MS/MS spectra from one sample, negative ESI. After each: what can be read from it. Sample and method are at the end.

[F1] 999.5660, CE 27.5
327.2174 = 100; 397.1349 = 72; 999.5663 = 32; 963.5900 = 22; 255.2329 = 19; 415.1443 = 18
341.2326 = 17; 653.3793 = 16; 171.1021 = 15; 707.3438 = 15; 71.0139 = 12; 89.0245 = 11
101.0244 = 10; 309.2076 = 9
Neutral losses: HCl to 963.5900. Low-mass fragments fit 101.0244 C4H5O3-, 89.0245 C3H5O3-, 71.0139 C3H3O2-. No formula scored well. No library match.

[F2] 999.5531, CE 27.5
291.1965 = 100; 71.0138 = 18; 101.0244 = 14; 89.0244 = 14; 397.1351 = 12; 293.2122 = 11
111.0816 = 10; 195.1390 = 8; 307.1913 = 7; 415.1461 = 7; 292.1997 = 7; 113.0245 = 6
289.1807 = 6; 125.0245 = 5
Low-mass fragments fit 113.0245 C5H5O3-, 111.0816 C7H11O-, 101.0244 C4H5O3-, 89.0244 C3H5O3-, 71.0138 C3H3O2-. No formula scored well. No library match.

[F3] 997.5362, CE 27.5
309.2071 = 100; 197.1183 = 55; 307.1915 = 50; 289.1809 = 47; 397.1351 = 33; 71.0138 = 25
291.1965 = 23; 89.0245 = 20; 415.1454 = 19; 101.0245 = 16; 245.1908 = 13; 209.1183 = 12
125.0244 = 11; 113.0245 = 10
Low-mass fragments fit 125.0244 C6H5O3-, 113.0245 C5H5O3-, 101.0245 C4H5O3-, 89.0245 C3H5O3-, 71.0138 C3H3O2-. Often a marker: 89.0245 (lactate); isomers are possible. No formula scored well. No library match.

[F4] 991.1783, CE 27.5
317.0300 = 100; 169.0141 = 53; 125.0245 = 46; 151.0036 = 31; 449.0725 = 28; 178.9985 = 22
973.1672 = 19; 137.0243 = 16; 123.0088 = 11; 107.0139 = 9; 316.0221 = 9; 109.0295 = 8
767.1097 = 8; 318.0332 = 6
Neutral losses: H2O to 973.1672. Low-mass fragments fit 125.0245 C6H5O3-, 109.0295 C6H5O2-. No formula scored well. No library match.

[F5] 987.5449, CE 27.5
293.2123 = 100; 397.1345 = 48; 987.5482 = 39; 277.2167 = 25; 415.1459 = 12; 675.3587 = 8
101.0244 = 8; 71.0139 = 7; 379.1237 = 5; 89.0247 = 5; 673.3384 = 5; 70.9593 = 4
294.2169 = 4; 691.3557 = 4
Low-mass fragments fit 101.0244 C4H5O3-, 89.0247 C3H5O3-, 71.0139 C3H3O2-. No formula scored well. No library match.

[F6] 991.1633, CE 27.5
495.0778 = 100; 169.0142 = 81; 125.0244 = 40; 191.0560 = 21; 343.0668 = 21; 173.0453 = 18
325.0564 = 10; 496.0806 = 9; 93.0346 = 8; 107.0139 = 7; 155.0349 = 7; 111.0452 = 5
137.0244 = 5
Ion formula probably C42H39O28-.
Peak assignments: 93.0346: C6H5O-; 111.0452: C6H7O2-; 125.0244: C6H5O3-; 137.0244: C7H5O3-; 155.0349: C7H7O4-; 169.0142: C7H5O5-; 173.0453: C7H9O5-; 191.0560: C7H11O6-; 325.0564: C14H13O9-; 343.0668: C14H15O10-; 495.0778: C21H19O14-

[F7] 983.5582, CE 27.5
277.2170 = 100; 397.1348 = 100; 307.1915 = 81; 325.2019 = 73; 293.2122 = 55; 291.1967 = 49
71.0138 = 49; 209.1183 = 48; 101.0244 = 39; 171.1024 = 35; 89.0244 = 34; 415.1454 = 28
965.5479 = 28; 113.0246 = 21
Ion formula probably C51H83O18-.
Peak assignments: 71.0138: C3H3O2-; 89.0244: C3H5O3-; 101.0244: C4H5O3-; 113.0246: C5H5O3-; 171.1024: C9H15O3-; 209.1183: C12H17O3-; 277.2170: C18H29O2-; 291.1967: C18H27O3-; 293.2122: C18H29O3-; 307.1915: C18H27O4-; 325.2019: C18H29O5-; 397.1348: C15H25O12-; 415.1454: C15H27O13-; 965.5479: C51H81O17- loss of H2O

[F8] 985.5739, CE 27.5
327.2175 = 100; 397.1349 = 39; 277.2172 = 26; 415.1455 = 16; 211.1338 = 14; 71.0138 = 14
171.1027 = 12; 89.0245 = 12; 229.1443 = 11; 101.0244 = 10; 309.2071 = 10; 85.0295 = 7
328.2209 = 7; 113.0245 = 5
Low-mass fragments fit 171.1027 C9H15O3-, 113.0245 C5H5O3-, 101.0244 C4H5O3-, 89.0245 C3H5O3-, 85.0295 C4H5O2-, 71.0138 C3H3O2-. No formula scored well. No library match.

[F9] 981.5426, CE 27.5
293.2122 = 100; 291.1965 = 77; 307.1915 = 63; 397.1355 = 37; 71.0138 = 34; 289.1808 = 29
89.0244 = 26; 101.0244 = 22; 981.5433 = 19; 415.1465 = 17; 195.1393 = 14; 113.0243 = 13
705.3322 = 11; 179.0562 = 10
Low-mass fragments fit 113.0243 C5H5O3-, 101.0244 C4H5O3-, 89.0244 C3H5O3-, 71.0138 C3H3O2-. Often a marker: 89.0244 (lactate); isomers are possible. No formula scored well. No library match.

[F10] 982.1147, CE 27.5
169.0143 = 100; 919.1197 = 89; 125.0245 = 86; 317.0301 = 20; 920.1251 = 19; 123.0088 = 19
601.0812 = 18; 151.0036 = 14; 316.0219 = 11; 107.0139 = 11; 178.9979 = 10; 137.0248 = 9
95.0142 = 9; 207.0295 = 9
Low-mass fragments fit 125.0245 C6H5O3-, 95.0142 C5H3O2-. No formula scored well. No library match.

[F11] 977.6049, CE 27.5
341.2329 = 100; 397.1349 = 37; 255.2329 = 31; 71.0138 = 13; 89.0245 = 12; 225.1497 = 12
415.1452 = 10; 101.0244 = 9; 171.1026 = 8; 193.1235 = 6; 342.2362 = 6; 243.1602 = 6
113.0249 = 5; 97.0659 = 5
Low-mass fragments fit 171.1026 C9H15O3-, 113.0249 C5H5O3-, 101.0244 C4H5O3-, 97.0659 C6H9O-, 89.0245 C3H5O3-, 71.0138 C3H3O2-. No formula scored well. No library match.

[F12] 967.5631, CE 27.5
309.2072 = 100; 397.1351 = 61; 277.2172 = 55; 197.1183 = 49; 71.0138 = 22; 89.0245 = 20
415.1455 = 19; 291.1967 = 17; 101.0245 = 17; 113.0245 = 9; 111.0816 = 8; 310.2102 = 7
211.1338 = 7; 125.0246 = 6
Low-mass fragments fit 125.0246 C6H5O3-, 113.0245 C5H5O3-, 111.0816 C7H11O-, 101.0245 C4H5O3-, 89.0245 C3H5O3-, 71.0138 C3H3O2-. Often a marker: 89.0245 (lactate); isomers are possible. No formula scored well. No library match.

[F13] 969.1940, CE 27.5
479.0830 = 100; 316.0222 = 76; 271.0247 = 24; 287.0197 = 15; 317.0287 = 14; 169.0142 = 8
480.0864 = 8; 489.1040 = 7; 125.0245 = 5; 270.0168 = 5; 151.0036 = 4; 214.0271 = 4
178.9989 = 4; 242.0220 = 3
Ion formula probably C44H41O25-.
Peak assignments: 125.0245: C6H5O3-; 169.0142: C7H5O5-; 316.0222: C15H8O8-•; 479.0830: C21H19O13-; 489.1040: C23H21O12-

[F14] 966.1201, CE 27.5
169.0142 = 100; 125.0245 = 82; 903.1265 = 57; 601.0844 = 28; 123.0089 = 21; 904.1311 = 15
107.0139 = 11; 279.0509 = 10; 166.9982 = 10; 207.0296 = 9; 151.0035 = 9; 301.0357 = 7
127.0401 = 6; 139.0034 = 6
Low-mass fragments fit 127.0401 C6H7O3-, 125.0245 C6H5O3-. No formula scored well. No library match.

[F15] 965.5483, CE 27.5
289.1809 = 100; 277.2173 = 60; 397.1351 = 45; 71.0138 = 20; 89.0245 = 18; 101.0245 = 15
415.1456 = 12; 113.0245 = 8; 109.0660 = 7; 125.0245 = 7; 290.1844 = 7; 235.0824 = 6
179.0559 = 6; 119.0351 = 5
Low-mass fragments fit 125.0245 C6H5O3-, 119.0351 C4H7O4-, 113.0245 C5H5O3-, 109.0660 C7H9O-, 101.0245 C4H5O3-, 89.0245 C3H5O3-, 71.0138 C3H3O2-. Often a marker: 89.0245 (lactate); isomers are possible. No formula scored well. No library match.

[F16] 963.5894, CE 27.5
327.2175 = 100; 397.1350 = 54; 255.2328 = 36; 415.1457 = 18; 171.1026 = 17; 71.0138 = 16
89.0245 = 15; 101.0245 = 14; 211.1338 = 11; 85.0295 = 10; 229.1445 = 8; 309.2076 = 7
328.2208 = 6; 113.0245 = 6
Low-mass fragments fit 171.1026 C9H15O3-, 113.0245 C5H5O3-, 101.0245 C4H5O3-, 89.0245 C3H5O3-, 85.0295 C4H5O2-, 71.0138 C3H3O2-. Often a marker: 89.0245 (lactate); isomers are possible. No formula scored well. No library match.

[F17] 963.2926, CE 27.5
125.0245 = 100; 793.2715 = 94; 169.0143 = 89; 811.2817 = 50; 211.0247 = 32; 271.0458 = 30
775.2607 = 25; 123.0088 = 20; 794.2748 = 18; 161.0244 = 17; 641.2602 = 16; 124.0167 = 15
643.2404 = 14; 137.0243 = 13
Low-mass fragments fit 125.0245 C6H5O3-. No formula scored well. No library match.

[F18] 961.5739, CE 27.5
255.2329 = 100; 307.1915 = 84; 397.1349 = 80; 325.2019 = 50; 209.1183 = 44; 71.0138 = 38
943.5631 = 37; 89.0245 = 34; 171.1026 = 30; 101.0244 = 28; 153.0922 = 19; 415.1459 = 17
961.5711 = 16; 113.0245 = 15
Neutral losses: H2O to 943.5631. Low-mass fragments fit 171.1026 C9H15O3-, 113.0245 C5H5O3-, 101.0244 C4H5O3-, 89.0245 C3H5O3-, 71.0138 C3H3O2-. Often a marker: 89.0245 (lactate); isomers are possible. No formula scored well. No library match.

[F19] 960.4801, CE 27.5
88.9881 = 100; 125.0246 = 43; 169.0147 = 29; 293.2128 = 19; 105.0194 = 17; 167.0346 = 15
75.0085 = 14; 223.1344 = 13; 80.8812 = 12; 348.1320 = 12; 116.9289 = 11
Low-mass fragments fit 125.0246 C6H5O3-, 105.0194 C3H5O4-, 75.0085 C2H3O3-. No formula scored well. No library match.

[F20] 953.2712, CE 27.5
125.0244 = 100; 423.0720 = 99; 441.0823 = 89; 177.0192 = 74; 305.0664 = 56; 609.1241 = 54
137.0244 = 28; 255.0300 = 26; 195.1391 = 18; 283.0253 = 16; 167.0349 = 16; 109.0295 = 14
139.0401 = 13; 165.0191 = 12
Ion formula probably C46H49O22-.
Peak assignments: 109.0295: C6H5O2-; 125.0244: C6H5O3-; 137.0244: C7H5O3-; 139.0401: C7H7O3-; 165.0191: C8H5O4-; 167.0349: C8H7O4-; 177.0192: C9H5O4-; 195.1391: C12H19O2-; 305.0664: C15H13O7-; 423.0720: C22H15O9-; 441.0823: C22H17O10-; 609.1241: C30H25O14-

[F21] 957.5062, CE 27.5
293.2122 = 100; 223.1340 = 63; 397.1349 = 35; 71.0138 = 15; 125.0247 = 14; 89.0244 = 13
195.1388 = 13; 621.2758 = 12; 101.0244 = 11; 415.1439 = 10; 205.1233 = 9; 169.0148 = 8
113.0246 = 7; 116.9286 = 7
Ion formula probably C48H77O19-.
Peak assignments: 71.0138: C3H3O2-; 89.0244: C3H5O3-; 101.0244: C4H5O3-; 113.0246: C5H5O3-; 125.0247: C6H5O3-; 169.0148: C7H5O5-; 195.1388: C12H19O2-; 205.1233: C13H17O2-; 223.1340: C13H19O3-; 293.2122: C18H29O3-; 397.1349: C15H25O12-; 621.2758: C28H45O15-

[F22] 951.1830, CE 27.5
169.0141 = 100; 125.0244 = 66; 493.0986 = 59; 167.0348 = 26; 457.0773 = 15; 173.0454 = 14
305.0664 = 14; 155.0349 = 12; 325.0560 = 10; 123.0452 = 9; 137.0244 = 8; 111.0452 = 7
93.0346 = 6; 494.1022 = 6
Ion formula probably C44H39O24-.
Peak assignments: 93.0346: C6H5O-; 111.0452: C6H7O2-; 123.0452: C7H7O2-; 125.0244: C6H5O3-; 137.0244: C7H5O3-; 155.0349: C7H7O4-; 167.0348: C8H7O4-; 169.0141: C7H5O5-; 173.0454: C7H9O5-; 305.0664: C15H13O7-; 325.0560: C14H13O9-; 457.0773: C22H17O11-; 493.0986: C22H21O13-

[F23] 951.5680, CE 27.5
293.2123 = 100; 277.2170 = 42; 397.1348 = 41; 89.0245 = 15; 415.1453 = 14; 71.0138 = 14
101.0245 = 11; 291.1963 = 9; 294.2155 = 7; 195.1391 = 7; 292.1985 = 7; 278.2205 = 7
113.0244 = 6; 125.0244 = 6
Low-mass fragments fit 125.0244 C6H5O3-, 113.0244 C5H5O3-, 101.0245 C4H5O3-, 89.0245 C3H5O3-, 71.0138 C3H3O2-. Often a marker: 89.0245 (lactate); isomers are possible. No formula scored well. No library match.

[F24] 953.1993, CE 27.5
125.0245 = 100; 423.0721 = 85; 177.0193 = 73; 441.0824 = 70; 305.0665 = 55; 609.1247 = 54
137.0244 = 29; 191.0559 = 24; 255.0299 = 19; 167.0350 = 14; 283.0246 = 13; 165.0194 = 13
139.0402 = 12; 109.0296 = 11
Ion formula probably C44H41O24-.
Peak assignments: 109.0296: C6H5O2-; 125.0245: C6H5O3-; 137.0244: C7H5O3-; 139.0402: C7H7O3-; 165.0194: C8H5O4-; 167.0350: C8H7O4-; 177.0193: C9H5O4-; 191.0559: C7H11O6-; 305.0665: C15H13O7-; 423.0721: C22H15O9-; 441.0824: C22H17O10-; 609.1247: C30H25O14-

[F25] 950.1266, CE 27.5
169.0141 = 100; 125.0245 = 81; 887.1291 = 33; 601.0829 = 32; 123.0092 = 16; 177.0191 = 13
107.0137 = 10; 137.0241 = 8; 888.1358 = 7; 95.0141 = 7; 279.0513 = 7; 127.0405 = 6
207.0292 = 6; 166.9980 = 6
Low-mass fragments fit 137.0241 C7H5O3-, 127.0405 C6H7O3-, 125.0245 C6H5O3-, 95.0141 C5H3O2-. No formula scored well. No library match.

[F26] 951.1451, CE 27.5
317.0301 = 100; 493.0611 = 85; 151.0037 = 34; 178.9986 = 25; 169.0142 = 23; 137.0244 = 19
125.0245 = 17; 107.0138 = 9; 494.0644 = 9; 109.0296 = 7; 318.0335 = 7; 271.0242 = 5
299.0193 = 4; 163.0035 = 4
Low-mass fragments fit 125.0245 C6H5O3-, 109.0296 C6H5O2-. No formula scored well. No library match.

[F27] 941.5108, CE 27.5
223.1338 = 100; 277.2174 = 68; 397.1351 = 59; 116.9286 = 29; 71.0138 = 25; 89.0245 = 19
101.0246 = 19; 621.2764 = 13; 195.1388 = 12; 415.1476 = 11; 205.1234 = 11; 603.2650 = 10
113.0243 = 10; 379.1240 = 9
Low-mass fragments fit 113.0243 C5H5O3-, 101.0246 C4H5O3-, 89.0245 C3H5O3-, 71.0138 C3H3O2-. Often a marker: 89.0245 (lactate); isomers are possible. No formula scored well. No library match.

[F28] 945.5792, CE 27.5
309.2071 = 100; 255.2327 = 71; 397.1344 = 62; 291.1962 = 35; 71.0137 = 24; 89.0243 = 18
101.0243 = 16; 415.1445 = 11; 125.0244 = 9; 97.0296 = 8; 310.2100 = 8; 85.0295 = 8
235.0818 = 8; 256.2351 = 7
Ion formula probably C49H85O17-.
Peak assignments: 71.0137: C3H3O2-; 85.0295: C4H5O2-; 89.0243: C3H5O3-; 97.0296: C5H5O2-; 101.0243: C4H5O3-; 125.0244: C6H5O3-; 235.0818: C9H15O7-; 255.2327: C16H31O2-; 291.1962: C18H27O3-; 309.2071: C18H29O4-; 397.1344: C15H25O12-

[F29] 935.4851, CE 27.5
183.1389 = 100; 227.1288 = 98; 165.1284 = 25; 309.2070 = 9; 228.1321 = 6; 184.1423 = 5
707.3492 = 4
Ion formula probably C45H75O20-.
Peak assignments: 165.1284: C11H17O-; 183.1389: C11H19O2-; 227.1288: C12H19O4-; 309.2070: C18H29O4-

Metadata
Organism listed for the study: Calliandra haematocephala
Mass spectrometer: Q Exactive
Project: Reference metabolome of Calliandra haematocephala, several tissues, redundant spectra removed
